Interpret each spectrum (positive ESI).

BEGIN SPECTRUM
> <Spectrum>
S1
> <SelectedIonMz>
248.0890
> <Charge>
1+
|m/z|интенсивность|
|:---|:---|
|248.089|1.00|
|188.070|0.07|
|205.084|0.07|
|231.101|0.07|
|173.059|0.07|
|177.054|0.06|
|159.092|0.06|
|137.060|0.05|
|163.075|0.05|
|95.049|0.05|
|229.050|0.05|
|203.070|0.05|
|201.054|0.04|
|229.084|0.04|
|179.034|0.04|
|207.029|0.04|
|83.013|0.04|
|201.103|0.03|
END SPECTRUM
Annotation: Mass differences fit HNCO to 205.084. Ion C11H15NNaO4+, likely [M+Na]+ of C11H15NO4; structure open. Estimated probability 0.78. Retention 3.1 min.

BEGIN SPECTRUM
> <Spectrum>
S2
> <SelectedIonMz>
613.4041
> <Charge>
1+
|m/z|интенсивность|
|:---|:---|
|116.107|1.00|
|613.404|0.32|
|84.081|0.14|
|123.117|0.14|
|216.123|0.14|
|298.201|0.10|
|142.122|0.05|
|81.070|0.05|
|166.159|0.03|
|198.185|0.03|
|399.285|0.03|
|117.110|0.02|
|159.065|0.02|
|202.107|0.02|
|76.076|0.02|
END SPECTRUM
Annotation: Tentative composition C32H57N2O9+. Estimated probability 0.78. Retention 3.2 min.

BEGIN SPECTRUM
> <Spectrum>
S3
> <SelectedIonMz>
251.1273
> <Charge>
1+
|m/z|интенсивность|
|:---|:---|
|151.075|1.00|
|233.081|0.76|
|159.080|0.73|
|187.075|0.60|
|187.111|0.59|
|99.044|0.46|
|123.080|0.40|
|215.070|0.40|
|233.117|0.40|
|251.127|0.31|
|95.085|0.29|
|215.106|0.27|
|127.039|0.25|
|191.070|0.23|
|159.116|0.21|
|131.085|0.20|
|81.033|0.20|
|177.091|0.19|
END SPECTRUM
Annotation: Mass differences fit H2O to 233.117, 2 H2O to 215.106, CH2O2 + H2O to 187.111. Ion C14H19O4+, likely [M+H]+ of C14H18O4; structure open. Estimated probability 0.84. Retention 3.1 min.

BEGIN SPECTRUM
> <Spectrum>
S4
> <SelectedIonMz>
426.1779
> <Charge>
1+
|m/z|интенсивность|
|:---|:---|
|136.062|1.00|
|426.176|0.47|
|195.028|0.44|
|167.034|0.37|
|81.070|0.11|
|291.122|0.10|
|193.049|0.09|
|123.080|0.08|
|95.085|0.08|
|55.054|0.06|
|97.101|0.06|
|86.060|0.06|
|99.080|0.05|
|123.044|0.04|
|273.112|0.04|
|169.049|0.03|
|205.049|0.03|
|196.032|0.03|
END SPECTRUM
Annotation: Ion C21H24N5O5+, likely [M+H]+ of C21H23N5O5; structure open. Estimated probability 0.86. Retention 3.3 min.
Chance of each structure for C21H23N5O5 [M+H]+: 17% CC1CCCC(n2cnc3c(N)ncnc32)CC(=O)c2c(O)cc(O)cc2CC(=O)O1 (in silico); 83% not listed

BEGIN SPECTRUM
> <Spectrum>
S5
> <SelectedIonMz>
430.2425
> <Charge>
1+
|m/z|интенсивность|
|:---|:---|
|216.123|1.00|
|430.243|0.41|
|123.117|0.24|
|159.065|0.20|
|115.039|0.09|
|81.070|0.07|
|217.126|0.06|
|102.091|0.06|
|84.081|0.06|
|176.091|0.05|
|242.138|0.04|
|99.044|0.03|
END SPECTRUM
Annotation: Likely COC(=O)CCC(=O)OCCN1C(C)(C)CC(OC(=O)CCC(=O)OC)CC1(C)C (C21H35NO8, [M+H]+). Estimated probability 0.78. Retention 3.4 min.
Chance of each structure for C21H35NO8 [M+H]+: 78% COC(=O)CCC(=O)OCCN1C(C)(C)CC(OC(=O)CCC(=O)OC)CC1(C)C; 22% not listed

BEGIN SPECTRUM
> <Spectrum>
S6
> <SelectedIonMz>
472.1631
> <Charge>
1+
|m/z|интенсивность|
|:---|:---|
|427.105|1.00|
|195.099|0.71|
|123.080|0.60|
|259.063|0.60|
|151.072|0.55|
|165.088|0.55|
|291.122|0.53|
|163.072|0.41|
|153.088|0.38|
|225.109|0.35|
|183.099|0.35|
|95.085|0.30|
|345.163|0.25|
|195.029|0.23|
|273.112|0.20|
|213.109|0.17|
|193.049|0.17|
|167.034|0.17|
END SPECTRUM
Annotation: Mass differences fit C2H7N to 427.105. Fragments with one fitting formula: 123.080 C8H11O+, 95.085 C7H11+. Retention 3.1 min.

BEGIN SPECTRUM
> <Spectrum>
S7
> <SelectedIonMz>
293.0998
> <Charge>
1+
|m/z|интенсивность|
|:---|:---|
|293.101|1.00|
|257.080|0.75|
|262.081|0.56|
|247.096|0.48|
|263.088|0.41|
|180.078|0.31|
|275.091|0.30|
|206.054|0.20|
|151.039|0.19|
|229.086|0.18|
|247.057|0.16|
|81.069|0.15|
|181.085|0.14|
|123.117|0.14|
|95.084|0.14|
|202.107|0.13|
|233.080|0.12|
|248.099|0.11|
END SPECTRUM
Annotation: Tentative composition C13H18NaO6+. Another ion of the same compound would help confirm this. Estimated probability 0.89. Retention 3.2 min.

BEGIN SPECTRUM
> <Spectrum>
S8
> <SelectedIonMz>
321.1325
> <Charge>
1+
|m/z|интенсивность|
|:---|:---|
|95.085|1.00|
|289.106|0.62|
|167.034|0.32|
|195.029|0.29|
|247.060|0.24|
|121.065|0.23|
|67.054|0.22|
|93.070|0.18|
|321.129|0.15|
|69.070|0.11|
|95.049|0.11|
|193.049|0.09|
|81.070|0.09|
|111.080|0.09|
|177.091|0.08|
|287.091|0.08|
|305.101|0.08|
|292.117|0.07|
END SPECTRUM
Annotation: Mass differences fit CH4O to 289.106. Ion C17H21O6+, likely [M+H]+ of C17H20O6; structure open. Estimated probability 0.84. Retention 3.4 min.

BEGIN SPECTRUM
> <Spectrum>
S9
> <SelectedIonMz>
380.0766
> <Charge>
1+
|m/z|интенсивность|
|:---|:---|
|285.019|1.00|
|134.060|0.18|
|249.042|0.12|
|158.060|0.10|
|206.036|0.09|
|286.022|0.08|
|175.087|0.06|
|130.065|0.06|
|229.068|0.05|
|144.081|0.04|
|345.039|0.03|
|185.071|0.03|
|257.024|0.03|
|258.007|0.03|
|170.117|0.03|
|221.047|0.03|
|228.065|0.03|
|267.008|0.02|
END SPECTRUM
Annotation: Ion C14H20Cl2N3O5+, likely [M+NH4]+ of C14H16Cl2N2O5; structure open. Estimated probability 0.76. Retention 3.1 min.
Chance of each structure for C14H16Cl2N2O5 [M+NH4]+: 13% CC(=O)OCC(NC(=O)C(Cl)Cl)C(O)c1ccc(C(N)=O)cc1 (in silico); 3% CC(=O)OCC(NC(=O)C(Cl)Cl)C(O)c1ccc(NC=O)cc1 (in silico); 84% not listed

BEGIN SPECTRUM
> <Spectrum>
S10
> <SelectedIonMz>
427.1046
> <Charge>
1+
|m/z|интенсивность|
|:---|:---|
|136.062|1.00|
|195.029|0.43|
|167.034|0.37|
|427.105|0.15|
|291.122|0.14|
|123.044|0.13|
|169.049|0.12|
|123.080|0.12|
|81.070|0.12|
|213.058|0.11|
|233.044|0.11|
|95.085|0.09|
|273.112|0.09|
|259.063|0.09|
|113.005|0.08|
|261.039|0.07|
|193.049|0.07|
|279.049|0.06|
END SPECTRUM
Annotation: Ion C19H23O9S+, likely [M+H]+ of C19H22O9S; structure open. Estimated probability 0.99. Retention 3.4 min.
Chance of each structure for C19H22O9S [M+H]+: 13% Cyclosulfoxicurvularin, CC1CCCC2C(C(=O)c3c(O)cc(O)cc3CC(=O)O1)C(O)(C(=O)O)C[S+]2[O-]; 87% not listed

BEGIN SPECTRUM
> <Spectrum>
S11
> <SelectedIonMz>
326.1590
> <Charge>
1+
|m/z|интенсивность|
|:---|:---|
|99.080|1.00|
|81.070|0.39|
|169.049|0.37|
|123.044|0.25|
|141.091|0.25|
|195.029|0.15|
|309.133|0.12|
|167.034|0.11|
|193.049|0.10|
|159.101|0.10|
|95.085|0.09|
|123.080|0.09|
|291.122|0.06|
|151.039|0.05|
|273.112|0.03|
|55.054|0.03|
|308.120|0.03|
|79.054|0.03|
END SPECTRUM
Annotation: Mass differences fit NH3 to 309.133. Tentatively 11-Hydroxycurvularin, CC1CCCC(O)CC(=O)c2c(O)cc(O)cc2CC(=O)O1 (C16H20O6, [M+NH4]+). Estimated probability 0.51. Retention 3.4 min.
Chance of each structure for C16H20O6 [M+NH4]+: 51% 11-Hydroxycurvularin, CC1CCCC(O)CC(=O)c2c(O)cc(O)cc2CC(=O)O1; 4% Sumalactone A, CC(O)CC1CCCC(=O)c2c(O)cc(O)cc2CC(=O)O1; 3% Curvulone C, CC1CCCC(CC(=O)c2c(O)cc(O)cc2CC(=O)O)O1; 42% not listed

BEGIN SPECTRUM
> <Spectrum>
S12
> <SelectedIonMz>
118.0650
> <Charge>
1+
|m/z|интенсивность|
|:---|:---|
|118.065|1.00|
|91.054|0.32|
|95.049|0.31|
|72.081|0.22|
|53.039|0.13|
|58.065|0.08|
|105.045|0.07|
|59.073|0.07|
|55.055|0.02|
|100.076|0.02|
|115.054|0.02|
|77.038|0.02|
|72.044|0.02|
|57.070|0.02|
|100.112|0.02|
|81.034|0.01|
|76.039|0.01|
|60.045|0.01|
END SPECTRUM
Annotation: Mass differences fit HCN to 91.054. Tentative composition C8H8N+. Retention 3.1 min.

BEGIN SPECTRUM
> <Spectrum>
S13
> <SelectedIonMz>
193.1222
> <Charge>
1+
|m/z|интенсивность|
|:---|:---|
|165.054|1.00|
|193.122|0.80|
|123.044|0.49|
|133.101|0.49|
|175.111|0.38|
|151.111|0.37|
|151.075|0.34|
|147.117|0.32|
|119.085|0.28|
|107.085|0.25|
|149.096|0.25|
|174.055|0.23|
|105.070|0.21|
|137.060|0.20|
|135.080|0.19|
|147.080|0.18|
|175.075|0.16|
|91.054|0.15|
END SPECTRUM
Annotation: Mass differences fit H2O to 175.111, C2H2O to 151.111, C3H6 to 151.075, C2H4O2 to 133.101. Ion formula C12H17O2+; adduct and structure open. Estimated probability 1.00. Retention 3.2 min.
Chance of each structure: 16% Jasmonic acid, CCC=CCC1C(=O)CCC1CC(=O)O as [M+H-H2O]+; 3% sedanonic acid lactone, CCCC=C1OC(=O)C2=C1CCCC2 as [M+H]+; 81% not listed

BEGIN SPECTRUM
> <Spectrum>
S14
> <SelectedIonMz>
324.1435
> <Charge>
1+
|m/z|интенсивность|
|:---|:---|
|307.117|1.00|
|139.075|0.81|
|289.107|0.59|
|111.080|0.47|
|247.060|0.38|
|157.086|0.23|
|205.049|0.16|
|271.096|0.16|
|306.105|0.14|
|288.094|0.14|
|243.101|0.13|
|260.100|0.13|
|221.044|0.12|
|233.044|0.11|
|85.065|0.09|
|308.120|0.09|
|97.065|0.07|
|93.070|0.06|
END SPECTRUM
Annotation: Mass differences fit NH3 to 307.117, H2O + NH3 to 289.107. [M+NH4]+ of C16H18O6; a weak lead is 12-oxocurvularin, CC1CCC(=O)CCC(=O)c2c(O)cc(O)cc2CC(=O)O1 or something close to it. Estimated probability 0.50. Retention 3.3 min.
Chance of each structure for C16H18O6 [M+NH4]+: 17% 12-oxocurvularin, CC1CCC(=O)CCC(=O)c2c(O)cc(O)cc2CC(=O)O1; 83% not listed

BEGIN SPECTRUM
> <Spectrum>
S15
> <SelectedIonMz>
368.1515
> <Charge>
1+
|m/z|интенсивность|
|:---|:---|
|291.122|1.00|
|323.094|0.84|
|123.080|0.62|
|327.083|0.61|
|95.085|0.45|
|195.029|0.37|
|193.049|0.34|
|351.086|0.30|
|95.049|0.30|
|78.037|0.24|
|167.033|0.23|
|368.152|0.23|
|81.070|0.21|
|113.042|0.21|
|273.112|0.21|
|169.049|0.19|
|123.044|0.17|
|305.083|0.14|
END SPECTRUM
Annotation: Mass differences fit C2H7N to 323.094. Fragments with one fitting formula: 123.080 C8H11O+, 95.085 C7H11+, 95.049 C6H7O+. Formula candidates: C18H26NO5S+ (88% of fragment height). The first would be C18H25NO5S as [M+H]+. Retention 3.4 min.

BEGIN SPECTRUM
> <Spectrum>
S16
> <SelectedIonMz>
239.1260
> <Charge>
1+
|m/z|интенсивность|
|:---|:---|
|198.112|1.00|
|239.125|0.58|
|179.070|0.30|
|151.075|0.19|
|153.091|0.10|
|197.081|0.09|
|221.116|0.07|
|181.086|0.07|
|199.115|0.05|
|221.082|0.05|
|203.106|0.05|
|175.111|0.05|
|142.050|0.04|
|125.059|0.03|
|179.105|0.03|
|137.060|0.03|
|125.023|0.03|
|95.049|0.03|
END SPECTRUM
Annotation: Tentative composition C11H20NaO4+. Another ion of the same compound would help confirm this. Some main peaks are unassigned, so the spectrum may be mixed. Retention 3.2 min.

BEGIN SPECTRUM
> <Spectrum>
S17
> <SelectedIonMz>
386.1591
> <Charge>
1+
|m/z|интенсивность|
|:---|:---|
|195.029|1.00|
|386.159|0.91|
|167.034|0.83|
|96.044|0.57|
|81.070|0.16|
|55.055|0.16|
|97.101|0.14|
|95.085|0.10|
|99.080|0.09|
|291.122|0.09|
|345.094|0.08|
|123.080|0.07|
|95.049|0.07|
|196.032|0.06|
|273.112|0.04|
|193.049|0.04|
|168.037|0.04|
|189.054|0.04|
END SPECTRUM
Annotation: Ion C21H24NO6+, likely [M+H]+ of C21H23NO6; structure open. Estimated probability 0.86. Retention 3.3 min.

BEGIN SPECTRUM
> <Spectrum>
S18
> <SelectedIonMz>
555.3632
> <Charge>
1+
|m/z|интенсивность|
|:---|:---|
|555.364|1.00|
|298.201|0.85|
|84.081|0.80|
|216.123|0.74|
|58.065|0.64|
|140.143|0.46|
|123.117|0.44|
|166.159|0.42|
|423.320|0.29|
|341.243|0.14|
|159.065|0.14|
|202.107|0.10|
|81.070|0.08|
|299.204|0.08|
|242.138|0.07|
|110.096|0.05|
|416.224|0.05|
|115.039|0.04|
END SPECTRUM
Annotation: Mass differences fit C5H8O4 to 423.320. Ion C29H51N2O8+, likely [M+H]+ of C29H50N2O8; structure open. Estimated probability 0.90. Retention 3.0 min.

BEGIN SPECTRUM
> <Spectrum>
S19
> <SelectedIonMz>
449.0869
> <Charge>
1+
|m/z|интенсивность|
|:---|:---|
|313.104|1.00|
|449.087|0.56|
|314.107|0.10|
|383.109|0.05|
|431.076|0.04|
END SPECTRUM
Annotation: Tentatively Cyclosulfoxicurvularin, CC1CCCC2C(C(=O)c3c(O)cc(O)cc3CC(=O)O1)C(O)(C(=O)O)C[S+]2[O-] (C19H22O9S, [M+Na]+). Estimated probability 0.68. Retention 3.0 min.
Chance of each structure for C19H22O9S [M+Na]+: 68% Cyclosulfoxicurvularin, CC1CCCC2C(C(=O)c3c(O)cc(O)cc3CC(=O)O1)C(O)(C(=O)O)C[S+]2[O-]; 3% CC1CCCC(S(=O)CC(=O)C(=O)O)CC(=O)c2c(O)cc(O)cc2CC(=O)O1 (in silico); 29% not listed

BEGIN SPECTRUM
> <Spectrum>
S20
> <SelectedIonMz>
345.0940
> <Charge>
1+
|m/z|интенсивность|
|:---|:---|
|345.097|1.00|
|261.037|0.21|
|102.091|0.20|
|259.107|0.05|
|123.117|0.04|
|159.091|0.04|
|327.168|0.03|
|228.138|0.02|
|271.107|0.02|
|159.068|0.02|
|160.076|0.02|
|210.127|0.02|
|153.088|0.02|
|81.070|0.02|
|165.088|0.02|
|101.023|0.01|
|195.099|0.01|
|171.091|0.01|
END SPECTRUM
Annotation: Fragments with one fitting formula: 159.091 C10H11N2+, 123.117 C9H15+, 102.091 C5H12NO+. Possible markers: 159.091 (tryptophan immonium). Retention 3.3 min.

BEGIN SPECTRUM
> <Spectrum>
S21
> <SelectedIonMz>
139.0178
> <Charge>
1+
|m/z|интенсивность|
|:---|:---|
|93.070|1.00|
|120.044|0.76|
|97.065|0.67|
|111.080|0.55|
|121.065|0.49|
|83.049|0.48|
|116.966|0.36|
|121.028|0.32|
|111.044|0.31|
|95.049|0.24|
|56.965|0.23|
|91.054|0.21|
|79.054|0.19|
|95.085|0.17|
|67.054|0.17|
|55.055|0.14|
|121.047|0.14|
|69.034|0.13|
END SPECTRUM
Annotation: Fragments with one fitting formula: 55.055 C4H7+. Retention 3.3 min.

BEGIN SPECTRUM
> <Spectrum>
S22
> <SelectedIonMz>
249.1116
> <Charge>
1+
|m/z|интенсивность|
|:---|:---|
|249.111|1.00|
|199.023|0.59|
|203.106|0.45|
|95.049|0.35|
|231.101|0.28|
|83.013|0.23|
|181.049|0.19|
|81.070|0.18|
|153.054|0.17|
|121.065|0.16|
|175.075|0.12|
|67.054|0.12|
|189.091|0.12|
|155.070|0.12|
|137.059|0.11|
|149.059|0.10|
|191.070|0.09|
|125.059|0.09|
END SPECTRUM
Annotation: Mass differences fit H2O to 231.101, CH2O2 to 203.106, C2H4O2 to 189.091, C5H8 to 181.049. Ion C14H17O4+, likely [M+H]+ of C14H16O4; structure open. Estimated probability 0.83. Retention 3.4 min.

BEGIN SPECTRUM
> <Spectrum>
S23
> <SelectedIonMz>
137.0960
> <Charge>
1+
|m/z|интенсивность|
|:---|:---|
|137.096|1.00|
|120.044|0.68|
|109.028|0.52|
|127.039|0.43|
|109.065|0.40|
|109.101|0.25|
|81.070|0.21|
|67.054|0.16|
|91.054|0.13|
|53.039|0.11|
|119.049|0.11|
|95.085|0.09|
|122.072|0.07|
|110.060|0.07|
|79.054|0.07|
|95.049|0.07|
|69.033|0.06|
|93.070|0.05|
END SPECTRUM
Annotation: Mass differences fit CO to 109.101, C2H4 to 109.065, C2H2O to 95.085, C2H6O to 91.054. Ion formula C9H13O+; adduct and structure open. Retention 3.0 min.

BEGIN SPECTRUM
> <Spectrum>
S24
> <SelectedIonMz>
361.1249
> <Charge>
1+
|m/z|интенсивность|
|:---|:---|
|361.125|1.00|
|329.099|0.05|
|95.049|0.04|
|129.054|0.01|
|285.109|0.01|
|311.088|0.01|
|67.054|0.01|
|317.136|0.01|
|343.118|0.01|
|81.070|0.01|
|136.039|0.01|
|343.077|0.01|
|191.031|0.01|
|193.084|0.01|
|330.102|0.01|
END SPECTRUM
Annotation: Mass differences fit CH4O to 329.099, CO2 to 317.136. Ion C17H22NaO7+, likely [M+Na]+ of C17H22O7; structure open. Estimated probability 0.72. Retention 3.2 min.

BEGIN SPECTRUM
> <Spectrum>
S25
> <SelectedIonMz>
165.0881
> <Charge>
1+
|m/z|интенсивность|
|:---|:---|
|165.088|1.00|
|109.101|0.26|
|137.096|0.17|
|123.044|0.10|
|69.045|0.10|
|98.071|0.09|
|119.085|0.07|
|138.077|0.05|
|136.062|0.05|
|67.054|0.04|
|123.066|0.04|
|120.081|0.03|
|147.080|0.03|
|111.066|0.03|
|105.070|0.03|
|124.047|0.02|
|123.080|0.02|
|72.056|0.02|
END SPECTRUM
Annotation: Mass differences fit HCN to 138.077. Ion formula C6H9N6+; adduct and structure open. A better scan would help confirm this. Retention 3.0 min.

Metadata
Study organism: Alternaria
MS platform: Q Exactive
Method: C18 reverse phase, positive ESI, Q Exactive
Time: 3 weeks
Extract: ethyl acetate
Material: fungal culture extract
Title: Chemical and Genetic Fungal Diversity
